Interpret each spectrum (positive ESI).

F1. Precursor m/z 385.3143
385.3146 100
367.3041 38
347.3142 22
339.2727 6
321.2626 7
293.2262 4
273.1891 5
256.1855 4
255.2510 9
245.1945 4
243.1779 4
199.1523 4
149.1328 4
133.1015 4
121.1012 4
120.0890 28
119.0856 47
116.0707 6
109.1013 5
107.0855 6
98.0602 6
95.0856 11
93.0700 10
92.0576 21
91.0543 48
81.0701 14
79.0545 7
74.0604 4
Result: Neutral losses: H2O to 367.3041, C2H6O to 339.2727. Fragments with one fitting formula: 119.0856 C9H11+, 91.0543 C7H7+, 81.0701 C6H9+. Possible markers: 91.0543 (benzyl or tropylium). Formula: undetermined. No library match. Elutes at 9.5 min.

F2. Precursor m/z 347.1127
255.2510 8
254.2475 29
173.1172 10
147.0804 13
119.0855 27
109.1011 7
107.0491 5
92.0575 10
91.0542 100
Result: Best ion formula, uncertain: C18H19O7+. Estimated probability 0.54. Elutes at 9.7 min.

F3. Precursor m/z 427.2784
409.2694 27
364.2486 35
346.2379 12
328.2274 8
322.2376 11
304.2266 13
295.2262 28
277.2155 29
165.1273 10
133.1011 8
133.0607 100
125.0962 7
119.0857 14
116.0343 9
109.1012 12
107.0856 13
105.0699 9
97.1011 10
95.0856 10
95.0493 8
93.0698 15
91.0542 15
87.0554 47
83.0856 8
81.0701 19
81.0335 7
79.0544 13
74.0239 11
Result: Neutral losses: H2O to 409.2694. Fragments with one fitting formula: 91.0542 C7H7+, 87.0554 C3H7N2O+, 81.0701 C6H9+. Possible markers: 91.0542 (benzyl or tropylium). Ranked ion formulas (unconfirmed): C22H39N2O6+ (100% of fragment height). If right, neutral C22H38N2O6, [M+H]+. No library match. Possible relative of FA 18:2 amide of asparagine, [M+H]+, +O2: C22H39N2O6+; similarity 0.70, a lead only. Elutes at 9.7 min.

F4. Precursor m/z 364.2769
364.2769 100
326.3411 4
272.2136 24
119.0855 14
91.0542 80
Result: Fragments with one fitting formula: 119.0855 C9H11+, 91.0542 C7H7+. Possible markers: 91.0542 (benzyl or tropylium). Formula: undetermined. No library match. Elutes at 10.5 min.

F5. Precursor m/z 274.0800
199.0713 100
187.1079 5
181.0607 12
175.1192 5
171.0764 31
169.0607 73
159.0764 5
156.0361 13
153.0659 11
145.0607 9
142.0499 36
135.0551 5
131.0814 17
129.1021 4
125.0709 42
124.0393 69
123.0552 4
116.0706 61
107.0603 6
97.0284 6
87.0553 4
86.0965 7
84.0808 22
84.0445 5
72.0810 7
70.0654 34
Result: Fragments with one fitting formula: 169.0607 C7H9N2O3+, 124.0393 C6H6NO2+, 116.0706 C5H10NO2+. Formula: undetermined. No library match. Elutes at 1.2 min.

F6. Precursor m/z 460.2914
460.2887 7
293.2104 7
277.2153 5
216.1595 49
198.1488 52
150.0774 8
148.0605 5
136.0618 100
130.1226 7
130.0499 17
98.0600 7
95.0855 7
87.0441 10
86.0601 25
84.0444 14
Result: Fragments with one fitting formula: 136.0618 C5H6N5+, 130.0499 C5H8NO3+, 86.0601 C4H8NO+. Possible markers: 136.0618 (protonated adenine). Ranked ion formulas (unconfirmed): C24H38N5O4+ (97% of fragment height). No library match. Elutes at 9.1 min.

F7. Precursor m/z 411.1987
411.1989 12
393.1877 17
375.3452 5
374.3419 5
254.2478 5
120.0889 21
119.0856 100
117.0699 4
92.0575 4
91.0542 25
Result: Neutral losses: H2O to 393.1877. Fragments with one fitting formula: 119.0856 C9H11+, 91.0542 C7H7+. Possible markers: 91.0542 (benzyl or tropylium). Ranked ion formulas (unconfirmed): C17H35N2O5S2+ (73% of fragment height). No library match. Elutes at 9.9 min.

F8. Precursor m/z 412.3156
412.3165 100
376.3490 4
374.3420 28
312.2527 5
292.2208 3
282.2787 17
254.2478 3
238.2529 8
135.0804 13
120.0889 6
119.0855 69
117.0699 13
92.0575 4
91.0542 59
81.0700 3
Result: Fragments with one fitting formula: 135.0804 C9H11O+, 119.0855 C9H11+, 91.0542 C7H7+. Possible markers: 91.0542 (benzyl or tropylium). Formula: undetermined. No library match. Elutes at 10.1 min.

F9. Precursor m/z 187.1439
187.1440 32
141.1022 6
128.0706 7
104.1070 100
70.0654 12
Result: Likely formula C9H18N2O2 ([M+H]+, ion C9H19N2O2+). Estimated probability 0.71. Elutes at 1.1 min.

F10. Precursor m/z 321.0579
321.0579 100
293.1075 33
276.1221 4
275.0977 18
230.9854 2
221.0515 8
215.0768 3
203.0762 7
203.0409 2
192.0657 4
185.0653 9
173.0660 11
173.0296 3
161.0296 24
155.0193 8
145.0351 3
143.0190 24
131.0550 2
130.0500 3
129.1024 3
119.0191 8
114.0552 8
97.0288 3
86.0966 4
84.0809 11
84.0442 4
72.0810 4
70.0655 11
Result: Possibly a dimer of the ion at 161.0296. Fragments with one fitting formula: 114.0552 C5H8NO2+, 84.0809 C5H10N+, 70.0655 C4H8N+. Possible markers: 84.0809 (lysine or pipecolate immonium), 70.0655 (proline immonium). Formula: undetermined. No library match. Elutes at 1.3 min.

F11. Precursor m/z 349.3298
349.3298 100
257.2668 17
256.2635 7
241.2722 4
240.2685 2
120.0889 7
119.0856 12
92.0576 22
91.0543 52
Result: The ion is C23H42NO+. The selected precursor is its M+1 isotope peak. Estimated probability 0.90. Elutes at 9.6 min.

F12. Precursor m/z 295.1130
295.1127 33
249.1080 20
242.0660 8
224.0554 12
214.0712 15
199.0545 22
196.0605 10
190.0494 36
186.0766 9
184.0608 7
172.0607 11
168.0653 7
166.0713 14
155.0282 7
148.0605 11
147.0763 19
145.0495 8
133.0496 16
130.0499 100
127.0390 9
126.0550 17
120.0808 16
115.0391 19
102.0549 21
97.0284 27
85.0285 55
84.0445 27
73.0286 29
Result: Neutral losses: CH2O2 to 249.1080, C5H7NO3 to 166.0713. Best ion formula, uncertain: C10H19N2O8+. Likely class: Carboxylic acids and derivatives. Estimated probability 0.72. Elutes at 3.8 min.

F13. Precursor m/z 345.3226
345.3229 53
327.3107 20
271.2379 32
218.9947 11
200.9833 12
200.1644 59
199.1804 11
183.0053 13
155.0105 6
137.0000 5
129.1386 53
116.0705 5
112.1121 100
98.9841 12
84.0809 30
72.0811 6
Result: Best ion formula, uncertain: C18H41N4O2+. A better scan would help confirm this. Estimated probability 0.68. Elutes at 5.3 min.
Structure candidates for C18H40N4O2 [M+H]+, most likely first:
- CCCCCC(O)CC(=O)NCCCNCCCCNCCCN (in silico): 0.13
- something else: 0.87

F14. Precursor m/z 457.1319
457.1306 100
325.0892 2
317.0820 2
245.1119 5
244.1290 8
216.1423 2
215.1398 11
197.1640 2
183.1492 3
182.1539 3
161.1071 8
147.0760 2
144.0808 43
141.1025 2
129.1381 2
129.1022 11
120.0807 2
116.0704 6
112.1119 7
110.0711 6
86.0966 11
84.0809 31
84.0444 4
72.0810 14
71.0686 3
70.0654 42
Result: Fragments with one fitting formula: 144.0808 C10H10N+, 84.0809 C5H10N+, 70.0654 C4H8N+. Possible markers: 84.0809 (lysine or pipecolate immonium), 70.0654 (proline immonium). Ranked ion formulas (unconfirmed): C16H21N6O10+ (97% of fragment height). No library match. Elutes at 7.5 min.

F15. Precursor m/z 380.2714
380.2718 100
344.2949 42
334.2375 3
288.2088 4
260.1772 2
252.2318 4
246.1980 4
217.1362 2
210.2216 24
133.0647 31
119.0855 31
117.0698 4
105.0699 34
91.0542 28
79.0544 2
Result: Neutral losses: HCl to 344.2949. Fragments with one fitting formula: 119.0855 C9H11+, 105.0699 C8H9+, 91.0542 C7H7+. Possible markers: 91.0542 (benzyl or tropylium). Formula: undetermined. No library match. Elutes at 9.7 min.

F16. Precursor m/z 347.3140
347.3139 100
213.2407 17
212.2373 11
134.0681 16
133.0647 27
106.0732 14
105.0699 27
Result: Likely formula C23H39NO ([M+H]+, ion C23H40NO+). The selected precursor is its M+1 isotope peak. Estimated probability 0.72. Elutes at 10.0 min.

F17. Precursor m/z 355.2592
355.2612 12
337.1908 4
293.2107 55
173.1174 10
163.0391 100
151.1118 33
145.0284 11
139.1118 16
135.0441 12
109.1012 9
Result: Fragments with one fitting formula: 173.1174 C9H17O3+, 151.1118 C10H15O+, 139.1118 C9H15O+. Formula: undetermined. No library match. Elutes at 8.8 min.

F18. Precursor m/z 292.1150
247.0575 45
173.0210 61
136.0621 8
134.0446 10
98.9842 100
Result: Neutral losses: C2H7N to 247.0575. Ranked ion formulas (unconfirmed): C8H23NO8P+ (71% of fragment height). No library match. Elutes at 5.3 min.

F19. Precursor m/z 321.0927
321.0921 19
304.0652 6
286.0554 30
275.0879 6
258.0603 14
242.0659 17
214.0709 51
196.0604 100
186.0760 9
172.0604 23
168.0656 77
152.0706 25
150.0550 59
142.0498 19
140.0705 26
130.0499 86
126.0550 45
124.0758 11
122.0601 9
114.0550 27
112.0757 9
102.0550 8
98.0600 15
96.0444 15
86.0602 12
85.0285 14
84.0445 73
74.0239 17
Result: Neutral losses: H2O + NH3 to 286.0554. Likely formula C11H16N2O9 ([M+H]+, ion C11H17N2O9+). Likely class: Carboxylic acids and derivatives. Estimated probability 0.80. Elutes at 5.0 min.

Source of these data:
Organism or sample type: Solanum lycopersicum
Instrument: Q Exactive
Extract: methanol-water (1:1)
Time: 48h
Method: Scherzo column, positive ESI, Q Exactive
Material: Seedling
Title: Tomato Endophyte Positive Mode
